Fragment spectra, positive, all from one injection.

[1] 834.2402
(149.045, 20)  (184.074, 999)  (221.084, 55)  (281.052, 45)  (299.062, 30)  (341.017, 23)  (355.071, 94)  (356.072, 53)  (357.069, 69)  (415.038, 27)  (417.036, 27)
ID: Likely siloxane background ion. A better scan would help confirm this. Estimated probability 0.93. tR 23.7 min.

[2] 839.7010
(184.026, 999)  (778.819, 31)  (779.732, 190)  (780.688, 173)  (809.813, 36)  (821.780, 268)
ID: Tentative composition C49H96N2O6P+. A better scan would help confirm this. tR 23.4 min.

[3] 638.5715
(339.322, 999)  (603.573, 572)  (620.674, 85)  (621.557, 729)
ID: Tentative composition C39H76NO5+. Much of the strong signal is not assigned to this ion. tR 23.4 min.

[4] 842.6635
(184.038, 999) [C4H11NO5P+]  (580.495, 26)  (604.704, 32)  (622.669, 27)  (630.721, 23)  (766.770, 192)  (782.710, 33)  (783.795, 49)  (784.771, 155)  (812.402, 36)  (813.652, 47)  (824.809, 27)  (833.547, 62)
ID: Likely formula C48H92NO8P ([M+H]+, ion C48H93NO8P+). A better scan would help confirm this. Estimated probability 0.87. tR 23.6 min.

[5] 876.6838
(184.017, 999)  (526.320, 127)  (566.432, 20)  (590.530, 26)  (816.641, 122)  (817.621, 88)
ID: Tentative composition C52H95NO7P+. A better scan would help confirm this. tR 23.8 min.

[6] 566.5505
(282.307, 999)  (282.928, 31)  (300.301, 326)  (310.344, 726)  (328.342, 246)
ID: Tentative composition C36H72NO3+. A better scan would help confirm this. Much of the strong signal is not assigned to this ion. tR 23.6 min.

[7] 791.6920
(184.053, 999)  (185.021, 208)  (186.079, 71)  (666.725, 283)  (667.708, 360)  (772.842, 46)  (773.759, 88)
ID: Tentative composition C45H94N2O6P+. What was isolated is the M+2 isotope of that ion. tR 23.8 min.

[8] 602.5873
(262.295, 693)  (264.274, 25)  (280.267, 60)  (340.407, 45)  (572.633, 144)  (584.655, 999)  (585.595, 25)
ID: Composition C40H76NO2+; not identified further. A better scan would help confirm this. Much of the strong signal is not assigned to this ion. tR 23.8 min.

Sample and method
Species: Homo sapiens
MS platform: LTQ Velos ETD
Study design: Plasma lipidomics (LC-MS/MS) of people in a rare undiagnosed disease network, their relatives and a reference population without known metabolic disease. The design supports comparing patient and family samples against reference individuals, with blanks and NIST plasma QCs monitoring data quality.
Method: LC-MS/MS lipidomics positive mode
Clinical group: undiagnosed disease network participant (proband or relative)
Material: blood plasma
Data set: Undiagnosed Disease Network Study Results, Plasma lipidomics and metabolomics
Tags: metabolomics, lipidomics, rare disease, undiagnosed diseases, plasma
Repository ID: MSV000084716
